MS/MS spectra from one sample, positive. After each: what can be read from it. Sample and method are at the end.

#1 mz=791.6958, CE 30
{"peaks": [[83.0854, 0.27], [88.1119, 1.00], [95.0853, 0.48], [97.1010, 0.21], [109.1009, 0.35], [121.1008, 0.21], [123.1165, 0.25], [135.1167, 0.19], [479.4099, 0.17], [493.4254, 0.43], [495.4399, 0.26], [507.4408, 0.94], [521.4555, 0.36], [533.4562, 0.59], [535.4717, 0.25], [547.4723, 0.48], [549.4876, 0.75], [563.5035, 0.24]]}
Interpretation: Tentative composition C49H92NO6+. The selected precursor is its M+1 isotope peak. Elutes at 1226 s.

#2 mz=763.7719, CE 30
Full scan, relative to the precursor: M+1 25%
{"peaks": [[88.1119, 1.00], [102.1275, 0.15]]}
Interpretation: Tentative composition C50H100NO3+. The selected precursor is its M+1 isotope peak. Elutes at 1223 s.

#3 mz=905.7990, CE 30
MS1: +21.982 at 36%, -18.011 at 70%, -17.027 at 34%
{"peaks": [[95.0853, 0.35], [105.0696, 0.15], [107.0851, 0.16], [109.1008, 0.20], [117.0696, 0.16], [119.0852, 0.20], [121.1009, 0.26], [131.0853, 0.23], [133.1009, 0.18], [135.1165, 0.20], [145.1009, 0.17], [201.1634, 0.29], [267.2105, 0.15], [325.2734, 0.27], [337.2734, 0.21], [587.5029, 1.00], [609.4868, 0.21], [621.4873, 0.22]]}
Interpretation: Tentative composition C56H106NO7+. Elutes at 1223 s.

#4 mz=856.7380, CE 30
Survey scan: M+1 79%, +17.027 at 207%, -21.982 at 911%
{"peaks": [[91.0544, 0.24, "C7H7+"], [95.0854, 0.46, "C7H11+"], [97.1012, 0.21, "C7H13+"], [109.1012, 0.31, "C8H13+"], [117.0703, 0.22, "C9H9+"], [119.0859, 0.28, "C9H11+"], [123.1167, 0.20, "C9H15+"], [131.0858, 0.25, "C10H11+"], [133.1012, 0.25, "C10H13+"], [145.1012, 0.21, "C11H13+"], [159.1169, 0.22, "C12H15+"], [201.1641, 0.27, "C15H21+"], [313.2739, 0.22, "C19H37O3+"], [327.2891, 0.21, "C20H39O3+"], [537.4882, 1.00, "C34H65O4+"], [563.5024, 0.34, "C36H67O4+"], [571.4703, 0.20, "C37H63O4+"], [583.4739, 0.32]]}
Interpretation: Tentative composition C54H98NO6+. Elutes at 1238 s.

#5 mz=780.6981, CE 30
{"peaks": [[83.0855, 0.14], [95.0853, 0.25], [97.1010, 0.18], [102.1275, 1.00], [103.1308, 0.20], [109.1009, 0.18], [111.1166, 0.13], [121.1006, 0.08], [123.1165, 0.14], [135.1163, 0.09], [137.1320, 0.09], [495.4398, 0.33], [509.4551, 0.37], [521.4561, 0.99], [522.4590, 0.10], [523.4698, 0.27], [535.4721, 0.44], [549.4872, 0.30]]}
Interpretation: By mass alone: 137.1320 C10H17+, 135.1163 C10H15+, 123.1165 C9H15+, 121.1006 C9H13+, 111.1166 C8H15+, 109.1009 C8H13+, 102.1275 C6H16N+, 97.1010 C7H13+, 95.0853 C7H11+, 83.0855 C6H11+. Elutes at 1224 s.

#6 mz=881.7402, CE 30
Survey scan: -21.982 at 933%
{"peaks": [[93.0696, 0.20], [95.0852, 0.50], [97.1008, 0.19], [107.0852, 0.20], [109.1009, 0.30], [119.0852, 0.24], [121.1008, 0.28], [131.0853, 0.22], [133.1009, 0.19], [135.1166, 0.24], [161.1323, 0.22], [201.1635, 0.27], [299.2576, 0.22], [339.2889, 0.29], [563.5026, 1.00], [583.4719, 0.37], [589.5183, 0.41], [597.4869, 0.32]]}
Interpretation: Tentative composition C56H98NO6+. Elutes at 1231 s.

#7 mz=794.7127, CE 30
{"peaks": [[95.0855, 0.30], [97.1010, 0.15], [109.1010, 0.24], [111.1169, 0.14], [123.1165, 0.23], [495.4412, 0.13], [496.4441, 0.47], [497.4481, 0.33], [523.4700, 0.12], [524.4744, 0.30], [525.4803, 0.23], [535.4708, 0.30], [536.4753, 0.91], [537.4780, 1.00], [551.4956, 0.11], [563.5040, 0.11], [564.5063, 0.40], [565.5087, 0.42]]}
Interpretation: By mass alone: 123.1165 C9H15+, 111.1169 C8H15+, 109.1010 C8H13+, 97.1010 C7H13+, 95.0855 C7H11+. Elutes at 1233 s.

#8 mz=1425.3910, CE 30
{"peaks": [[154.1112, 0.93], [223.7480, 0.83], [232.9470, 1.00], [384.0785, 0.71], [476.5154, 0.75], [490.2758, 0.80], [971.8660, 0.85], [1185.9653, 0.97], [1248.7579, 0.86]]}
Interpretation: Likely siloxane background ion. This scan alone may not settle the call. Elutes at 1235 s.

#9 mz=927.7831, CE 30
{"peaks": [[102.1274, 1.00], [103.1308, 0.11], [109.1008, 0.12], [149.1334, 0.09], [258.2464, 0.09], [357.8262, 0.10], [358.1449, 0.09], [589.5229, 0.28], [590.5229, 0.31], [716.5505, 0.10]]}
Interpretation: By mass alone: 109.1008 C8H13+, 102.1274 C6H16N+. The spectrum may be mixed. Elutes at 1223 s.

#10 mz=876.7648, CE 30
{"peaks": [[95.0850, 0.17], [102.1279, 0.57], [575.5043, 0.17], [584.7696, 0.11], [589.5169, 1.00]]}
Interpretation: By mass alone: 102.1279 C6H16N+, 95.0850 C7H11+. The spectrum may be mixed. Elutes at 1237 s.

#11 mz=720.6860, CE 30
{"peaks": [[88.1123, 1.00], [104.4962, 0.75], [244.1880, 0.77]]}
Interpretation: The ion is C46H90NO4+. This scan alone may not settle the call. Some main peaks are unassigned, so the spectrum may be mixed. Elutes at 1234 s.

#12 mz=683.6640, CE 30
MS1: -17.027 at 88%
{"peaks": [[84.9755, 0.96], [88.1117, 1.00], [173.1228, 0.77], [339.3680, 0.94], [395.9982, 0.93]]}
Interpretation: Tentative composition C42H87N2O4+. Another ion of the same compound would help confirm this. Some main peaks are unassigned, so the spectrum may be mixed. Elutes at 1222 s.

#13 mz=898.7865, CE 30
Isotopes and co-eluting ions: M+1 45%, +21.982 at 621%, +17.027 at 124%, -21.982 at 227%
{"peaks": [[95.0851, 0.61, "C7H11+"], [97.1009, 0.13, "C7H13+"], [107.0852, 0.23, "C8H11+"], [109.1008, 0.36, "C8H13+"], [119.0857, 0.12, "C9H11+"], [121.1005, 0.27, "C9H13+"], [123.1163, 0.27, "C9H15+"], [133.1012, 0.13, "C10H13+"], [135.1169, 0.15, "C10H15+"], [149.1325, 0.15, "C11H17+"], [161.1327, 0.12, "C12H17+"], [263.2372, 0.17, "C18H31O+"], [598.4927, 0.25, "C39H66O4+•"], [599.4977, 0.57], [600.5046, 0.92], [601.5090, 1.00], [602.5271, 0.26, "C39H70O4+•"], [603.5259, 0.26]]}
Interpretation: The ion is C57H104NO6+. Likely class: Glycerolipids. Elutes at 1230 s.

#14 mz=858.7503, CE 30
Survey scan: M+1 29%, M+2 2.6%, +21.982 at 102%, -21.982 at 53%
{"peaks": [[95.0856, 1.00, "C7H11+"], [109.1012, 0.57, "C8H13+"], [175.1806, 0.48], [312.8833, 0.48], [347.8043, 0.50], [563.4988, 0.59, "C34H68NaO4+"]]}
Interpretation: Tentative composition C52H101NNaO6+. Another ion of the same compound would help confirm this. Elutes at 1225 s.

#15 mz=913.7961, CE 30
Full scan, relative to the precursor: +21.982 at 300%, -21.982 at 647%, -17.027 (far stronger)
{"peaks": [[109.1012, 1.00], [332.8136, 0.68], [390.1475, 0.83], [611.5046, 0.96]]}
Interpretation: The ion is C57H105N2O6+. Another ion of the same compound would help confirm this. Elutes at 1232 s.

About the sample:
Organism: Caenorhabditis elegans
MS platform: Thermo Orbitrap ID-X Tribrid
Genotype: wild type
Time: day 1 adult
Material: whole worms (day 1 adults)
Method: positive mode lipidomics, C18
Medium: NGM plates with OP50, 51 mM NaCl
This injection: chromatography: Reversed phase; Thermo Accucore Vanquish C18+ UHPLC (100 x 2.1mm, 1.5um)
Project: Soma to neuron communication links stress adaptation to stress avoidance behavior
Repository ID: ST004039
